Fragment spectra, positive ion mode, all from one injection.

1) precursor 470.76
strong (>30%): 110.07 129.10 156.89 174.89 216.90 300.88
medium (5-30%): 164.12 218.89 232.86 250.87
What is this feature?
Reads as inorganic or metal-containing ion. RT 169 s.

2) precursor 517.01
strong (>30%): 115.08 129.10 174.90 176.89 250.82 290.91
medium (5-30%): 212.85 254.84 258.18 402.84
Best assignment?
Reads as inorganic or metal-containing ion. RT 154 s.

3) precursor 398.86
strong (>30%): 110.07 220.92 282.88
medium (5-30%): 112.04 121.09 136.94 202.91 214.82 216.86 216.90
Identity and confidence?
Reads as inorganic or metal-containing ion. RT 184 s.

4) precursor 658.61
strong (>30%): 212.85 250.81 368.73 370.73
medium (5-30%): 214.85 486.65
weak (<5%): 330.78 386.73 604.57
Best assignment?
Reads as inorganic or metal-containing ion. RT 130 s.

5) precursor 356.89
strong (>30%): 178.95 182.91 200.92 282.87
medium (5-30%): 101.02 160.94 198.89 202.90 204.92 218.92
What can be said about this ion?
Reads as inorganic or metal-containing ion. RT 169 s.

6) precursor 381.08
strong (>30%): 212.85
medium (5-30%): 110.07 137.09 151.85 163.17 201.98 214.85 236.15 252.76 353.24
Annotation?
Reads as inorganic or metal-containing ion. RT 105 s.

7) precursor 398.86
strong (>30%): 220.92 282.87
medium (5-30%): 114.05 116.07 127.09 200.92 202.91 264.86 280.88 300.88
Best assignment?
Reads as inorganic or metal-containing ion. RT 166 s.

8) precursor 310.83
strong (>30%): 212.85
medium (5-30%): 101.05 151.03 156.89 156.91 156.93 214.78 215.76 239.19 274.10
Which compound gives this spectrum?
Reads as inorganic or metal-containing ion. RT 109 s.

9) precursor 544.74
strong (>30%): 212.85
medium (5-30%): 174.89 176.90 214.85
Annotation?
Reads as inorganic or metal-containing ion. RT 145 s.

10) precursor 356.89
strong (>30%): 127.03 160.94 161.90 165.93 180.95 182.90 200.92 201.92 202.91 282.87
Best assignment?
Reads as inorganic or metal-containing ion. RT 172 s.

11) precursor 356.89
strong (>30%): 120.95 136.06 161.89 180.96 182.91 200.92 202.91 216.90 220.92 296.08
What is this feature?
Reads as inorganic or metal-containing ion. RT 176 s.

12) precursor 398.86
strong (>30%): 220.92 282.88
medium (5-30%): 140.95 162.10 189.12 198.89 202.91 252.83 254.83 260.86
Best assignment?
Reads as inorganic or metal-containing ion. RT 188 s.

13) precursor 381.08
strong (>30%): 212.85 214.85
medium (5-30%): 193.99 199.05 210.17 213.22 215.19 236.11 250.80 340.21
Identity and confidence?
Reads as inorganic or metal-containing ion. A better scan would help confirm this. RT 124 s.

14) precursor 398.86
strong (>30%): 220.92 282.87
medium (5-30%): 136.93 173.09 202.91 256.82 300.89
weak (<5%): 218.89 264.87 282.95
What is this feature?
Reads as inorganic or metal-containing ion. RT 173 s.

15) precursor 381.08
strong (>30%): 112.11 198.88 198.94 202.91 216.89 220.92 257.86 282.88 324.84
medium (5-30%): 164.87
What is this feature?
Reads as inorganic or metal-containing ion. RT 178 s.

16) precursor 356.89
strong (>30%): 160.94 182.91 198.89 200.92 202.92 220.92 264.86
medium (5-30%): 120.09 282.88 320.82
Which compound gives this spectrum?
Reads as inorganic or metal-containing ion. RT 199 s.

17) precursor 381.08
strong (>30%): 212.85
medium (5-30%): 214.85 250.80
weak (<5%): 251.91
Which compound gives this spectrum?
Reads as inorganic or metal-containing ion. RT 121 s.

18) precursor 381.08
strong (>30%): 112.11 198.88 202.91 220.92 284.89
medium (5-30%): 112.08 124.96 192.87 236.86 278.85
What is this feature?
Reads as inorganic or metal-containing ion. RT 193 s.

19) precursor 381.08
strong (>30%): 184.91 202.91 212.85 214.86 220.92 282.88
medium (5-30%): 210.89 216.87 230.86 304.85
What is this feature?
Reads as inorganic or metal-containing ion. RT 196 s.

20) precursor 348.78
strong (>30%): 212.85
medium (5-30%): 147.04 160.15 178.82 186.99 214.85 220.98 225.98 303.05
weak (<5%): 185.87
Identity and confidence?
Reads as inorganic or metal-containing ion. RT 114 s.

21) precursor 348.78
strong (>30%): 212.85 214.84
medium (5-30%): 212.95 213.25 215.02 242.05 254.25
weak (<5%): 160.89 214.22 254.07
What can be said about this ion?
Reads as inorganic or metal-containing ion. RT 127 s.

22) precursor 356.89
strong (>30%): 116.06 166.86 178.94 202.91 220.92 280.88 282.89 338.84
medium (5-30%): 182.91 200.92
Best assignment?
Reads as inorganic or metal-containing ion. RT 202 s.

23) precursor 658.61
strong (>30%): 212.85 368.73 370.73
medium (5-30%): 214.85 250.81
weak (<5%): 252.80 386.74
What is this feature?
Reads as inorganic or metal-containing ion. RT 121 s.

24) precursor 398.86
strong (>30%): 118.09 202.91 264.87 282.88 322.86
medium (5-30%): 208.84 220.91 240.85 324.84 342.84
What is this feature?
Reads as inorganic or metal-containing ion. RT 181 s.

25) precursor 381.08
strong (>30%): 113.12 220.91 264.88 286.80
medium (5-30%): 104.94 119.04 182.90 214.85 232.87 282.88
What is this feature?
Reads as inorganic or metal-containing ion. RT 175 s.

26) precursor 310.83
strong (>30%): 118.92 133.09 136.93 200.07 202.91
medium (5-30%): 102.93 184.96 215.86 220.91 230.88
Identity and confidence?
Reads as inorganic or metal-containing ion. RT 154 s.

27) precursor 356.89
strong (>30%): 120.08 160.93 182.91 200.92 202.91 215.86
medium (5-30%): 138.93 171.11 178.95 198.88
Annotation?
Reads as inorganic or metal-containing ion. RT 190 s.

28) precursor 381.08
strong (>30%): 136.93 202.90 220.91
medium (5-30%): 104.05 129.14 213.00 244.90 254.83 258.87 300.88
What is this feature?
Reads as inorganic or metal-containing ion. RT 190 s.

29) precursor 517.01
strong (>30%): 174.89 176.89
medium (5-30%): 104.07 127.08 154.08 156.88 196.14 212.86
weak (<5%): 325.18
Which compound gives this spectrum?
Reads as inorganic or metal-containing ion. RT 148 s.

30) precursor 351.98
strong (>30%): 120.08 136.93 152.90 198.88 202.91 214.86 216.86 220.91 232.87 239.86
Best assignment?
Reads as inorganic or metal-containing ion. RT 185 s.

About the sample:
Organism or sample type: Homo sapiens
Instrument: 6530 QTOF
Run details: time: 3 h
Dataset: sildenafil human invitro metabolites as time
Keywords: sildenafil, metabolism
